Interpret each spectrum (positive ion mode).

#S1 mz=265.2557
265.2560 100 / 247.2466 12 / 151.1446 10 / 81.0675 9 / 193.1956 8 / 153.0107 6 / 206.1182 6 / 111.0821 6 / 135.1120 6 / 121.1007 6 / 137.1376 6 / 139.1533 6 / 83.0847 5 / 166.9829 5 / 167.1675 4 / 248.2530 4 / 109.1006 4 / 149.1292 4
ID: Ion formula probably C18H33O+. Retention 426 s.

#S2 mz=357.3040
339.2925 100 "C21H39O3+ loss of H2O" / 265.2562 98 "C18H33O+ loss of C3H8O3" / 247.2425 39 "C18H31+ loss of C3H10O4" / 121.1028 24 "C9H13+" / 357.3040 20 "C21H41O4+ precursor" / 135.1172 19 "C10H15+" / 266.2568 16 / 95.0884 11 / 151.1514 11 / 283.2647 11 "C18H35O2+ loss of C3H6O2" / 83.0848 10 "C6H11+" / 149.1351 9 "C11H17+" / 111.1207 9 / 109.1014 9 "C8H13+" / 97.1005 8 "C7H13+" / 165.1630 8 "C12H21+ loss of C9H20O4" / 340.2978 8 / 355.2891 8
ID: Likely formula C21H40O4 ([M+H]+, ion C21H41O4+). Retention 426 s.

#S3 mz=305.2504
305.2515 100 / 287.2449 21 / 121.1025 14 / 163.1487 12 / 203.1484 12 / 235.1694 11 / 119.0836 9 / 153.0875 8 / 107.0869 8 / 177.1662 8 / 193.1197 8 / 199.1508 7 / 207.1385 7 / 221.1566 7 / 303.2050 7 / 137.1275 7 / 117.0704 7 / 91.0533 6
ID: Composition C20H33O2+; not identified further. Retention 427 s.

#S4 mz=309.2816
245.2279 100 "C18H29+ loss of C2H8O2" / 263.2391 98 "C18H31O+ loss of C2H6O" / 309.2805 48 "C20H37O2+ precursor" / 97.1019 47 "C7H13+" / 264.2416 32 / 83.0851 32 "C6H11+" / 109.1021 29 "C8H13+" / 179.1807 29 "C13H23+ loss of C7H14O2" / 121.1024 27 "C9H13+ loss of C11H24O2" / 163.1504 23 "C12H19+ loss of C8H18O2" / 95.0867 23 "C7H11+" / 149.1329 22 "C11H17+ loss of C9H20O2" / 137.0950 22 / 133.1016 18 "C10H13+ loss of C10H24O2" / 81.0695 18 "C6H9+" / 119.0872 17 "C9H11+ loss of C11H26O2" / 193.1583 17 "C13H21O+ loss of C7H16O" / 161.1340 15 "C12H17+ loss of C8H20O2"
ID: A weak lead: FA 18:2 ethyl ester, C20H36O2, [M+H]+. Retention 428 s.

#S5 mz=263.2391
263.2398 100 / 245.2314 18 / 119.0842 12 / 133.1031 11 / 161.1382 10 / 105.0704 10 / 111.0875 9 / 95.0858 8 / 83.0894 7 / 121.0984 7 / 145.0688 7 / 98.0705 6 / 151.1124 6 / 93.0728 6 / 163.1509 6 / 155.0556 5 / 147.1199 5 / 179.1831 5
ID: Composition C18H31O+; not identified further. Retention 428 s.

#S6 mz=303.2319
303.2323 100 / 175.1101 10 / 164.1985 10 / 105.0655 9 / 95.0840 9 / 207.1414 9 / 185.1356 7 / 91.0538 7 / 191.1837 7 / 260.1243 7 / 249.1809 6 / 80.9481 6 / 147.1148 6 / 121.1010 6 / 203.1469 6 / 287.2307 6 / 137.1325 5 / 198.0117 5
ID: Ion formula probably C20H31O2+. This scan alone may not settle the call. Retention 429 s.

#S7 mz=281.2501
263.2403 100 "C18H31O+ loss of H2O" / 245.2286 93 "C18H29+ loss of 2 H2O" / 97.1014 78 "C7H13+ loss of C11H20O2" / 83.0856 69 "C6H11+ loss of C12H22O2" / 111.1177 46 "C8H15+ loss of C10H18O2" / 264.2413 33 / 95.0874 31 "C7H11+ loss of C11H22O2" / 161.1350 31 / 109.1028 30 "C8H13+ loss of C10H20O2" / 179.1440 29 "C12H19O+ loss of C6H14O" / 81.0709 28 "C6H9+" / 175.1532 27 / 193.1621 27 "C13H21O+ loss of C5H12O" / 123.1195 25 "C9H15+ loss of C9H18O2" / 133.1028 25 "C10H13+ loss of C8H20O2" / 165.1292 24 "C11H17O+ loss of C7H16O" / 121.1017 22 "C9H13+ loss of C9H20O2" / 135.1209 22
ID: A weak lead: FA 18:2, C18H32O2, [M+H]+. Retention 429 s.

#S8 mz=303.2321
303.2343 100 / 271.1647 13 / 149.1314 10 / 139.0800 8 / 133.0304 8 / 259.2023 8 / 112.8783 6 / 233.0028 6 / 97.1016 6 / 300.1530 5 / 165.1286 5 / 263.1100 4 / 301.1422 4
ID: Ion formula probably C20H31O2+. This scan alone may not settle the call. Retention 430 s.

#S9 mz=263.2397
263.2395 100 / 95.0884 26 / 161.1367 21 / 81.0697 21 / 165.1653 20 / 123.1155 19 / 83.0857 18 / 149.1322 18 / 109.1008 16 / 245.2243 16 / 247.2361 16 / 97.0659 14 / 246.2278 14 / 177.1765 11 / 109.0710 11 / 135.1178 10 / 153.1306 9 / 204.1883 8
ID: Ion formula probably C18H31O+. Retention 430 s.

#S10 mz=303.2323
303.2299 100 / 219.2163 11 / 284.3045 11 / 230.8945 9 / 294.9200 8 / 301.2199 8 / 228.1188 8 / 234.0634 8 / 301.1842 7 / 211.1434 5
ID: Ion formula probably C18H32NaO2+. This scan alone may not settle the call. Retention 430 s.

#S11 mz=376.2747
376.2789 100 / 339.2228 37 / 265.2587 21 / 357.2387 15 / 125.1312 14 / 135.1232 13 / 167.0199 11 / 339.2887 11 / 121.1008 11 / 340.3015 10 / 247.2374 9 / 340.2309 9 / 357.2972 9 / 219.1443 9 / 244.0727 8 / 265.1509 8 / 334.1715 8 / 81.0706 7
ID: No confident formula. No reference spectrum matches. Retention 432 s.

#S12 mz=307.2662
307.2655 100 "C20H35O2+ precursor" / 95.0857 60 "C7H11+" / 81.0698 33 "C6H9+" / 223.1703 26 "C14H23O2+ loss of C6H12" / 195.1401 21 "C12H19O2+ loss of C8H16" / 209.1528 19 "C13H21O2+ loss of C7H14" / 137.1324 17 "C10H17+ loss of C10H18O2" / 165.1669 14 / 109.1026 12 "C8H13+ loss of C12H22O2" / 97.0929 11 / 289.2512 11 "C20H33O+ loss of H2O" / 207.1808 10 / 177.1258 10 / 271.2435 10 "C20H31+ loss of 2 H2O" / 123.1183 8 "C9H15+ loss of C11H20O2" / 149.0978 8 "C10H13O+ loss of C10H22O" / 201.1646 8 / 173.1285 8
ID: Likely formula C20H34O2 ([M+H]+, ion C20H35O2+). Retention 442 s.

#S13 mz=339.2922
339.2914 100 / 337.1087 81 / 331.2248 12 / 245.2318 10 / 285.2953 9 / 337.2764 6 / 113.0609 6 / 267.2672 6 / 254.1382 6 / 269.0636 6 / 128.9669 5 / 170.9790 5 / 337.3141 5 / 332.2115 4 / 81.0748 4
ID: Ion formula probably C21H39O3+. This scan alone may not settle the call. Retention 443 s.

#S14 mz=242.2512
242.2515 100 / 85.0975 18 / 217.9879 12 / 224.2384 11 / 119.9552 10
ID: Ion formula probably C15H32NO+. This scan alone may not settle the call. Retention 443 s.

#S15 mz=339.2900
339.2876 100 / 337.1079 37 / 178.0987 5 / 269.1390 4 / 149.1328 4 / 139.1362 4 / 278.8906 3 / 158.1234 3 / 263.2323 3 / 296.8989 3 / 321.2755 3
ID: Ion formula probably C21H39O3+. This scan alone may not settle the call. Retention 444 s.

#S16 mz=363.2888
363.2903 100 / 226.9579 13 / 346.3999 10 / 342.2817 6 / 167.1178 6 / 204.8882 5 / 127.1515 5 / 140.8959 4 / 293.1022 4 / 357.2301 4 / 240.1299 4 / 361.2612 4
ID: Composition C21H40NaO3+; not identified further. This ion alone may not settle the call. Retention 445 s.

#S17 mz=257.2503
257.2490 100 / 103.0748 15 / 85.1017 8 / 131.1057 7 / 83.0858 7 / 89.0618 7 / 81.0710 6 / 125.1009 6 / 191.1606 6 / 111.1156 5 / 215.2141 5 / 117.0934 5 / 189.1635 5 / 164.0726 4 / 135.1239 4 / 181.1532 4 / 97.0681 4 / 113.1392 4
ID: Ion formula probably C16H33O2+. Retention 446 s.

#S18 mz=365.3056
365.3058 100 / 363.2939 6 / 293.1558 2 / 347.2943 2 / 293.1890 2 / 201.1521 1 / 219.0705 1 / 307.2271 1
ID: Ion formula probably C23H41O3+. This scan alone may not settle the call. Retention 451 s.

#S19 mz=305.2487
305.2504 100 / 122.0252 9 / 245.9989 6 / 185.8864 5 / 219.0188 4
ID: Ion formula probably C20H33O2+. This scan alone may not settle the call. Retention 456 s.

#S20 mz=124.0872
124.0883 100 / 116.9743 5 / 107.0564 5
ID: Composition C6H10N3+; not identified further. This scan alone may not settle the call. Retention 457 s.

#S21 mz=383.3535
109.1024 100 "C8H13+" / 381.2975 23 / 127.1139 18 "C8H15O+" / 338.3409 14 / 381.1976 10 / 83.0818 8 / 346.2556 8 / 359.2091 7 / 199.1476 6 / 240.2303 6 / 341.0840 6 / 93.0686 6 "C7H9+" / 182.8939 6 / 231.1722 6 / 339.0476 6 / 381.2365 6
ID: Composition C24H47O3+; not identified further. This scan alone may not settle the call. Retention 461 s.

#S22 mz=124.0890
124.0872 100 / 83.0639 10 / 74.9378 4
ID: Composition C6H10N3+; not identified further. This scan alone may not settle the call. Retention 462 s.

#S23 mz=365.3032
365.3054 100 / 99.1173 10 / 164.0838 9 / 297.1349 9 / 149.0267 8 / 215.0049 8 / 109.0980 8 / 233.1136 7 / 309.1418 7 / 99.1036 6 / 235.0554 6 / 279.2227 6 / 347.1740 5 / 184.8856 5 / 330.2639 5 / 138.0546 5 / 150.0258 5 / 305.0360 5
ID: Ion formula probably C23H41O3+. This scan alone may not settle the call. Retention 465 s.

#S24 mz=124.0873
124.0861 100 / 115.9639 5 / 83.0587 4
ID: Composition C6H10N3+; not identified further. This scan alone may not settle the call. Retention 466 s.

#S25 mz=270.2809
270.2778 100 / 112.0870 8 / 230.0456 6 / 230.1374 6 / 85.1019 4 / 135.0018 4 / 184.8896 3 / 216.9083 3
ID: Ion formula probably C17H36NO+. This scan alone may not settle the call. Retention 473 s.

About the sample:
Sample origin: Homo sapiens
Acquired on: impact
Material: feces
Extract: ethanol-water (9:1)
Method: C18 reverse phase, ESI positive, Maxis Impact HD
Clinical group: healthy
Time: day 12
Title: Malawi Legume Study
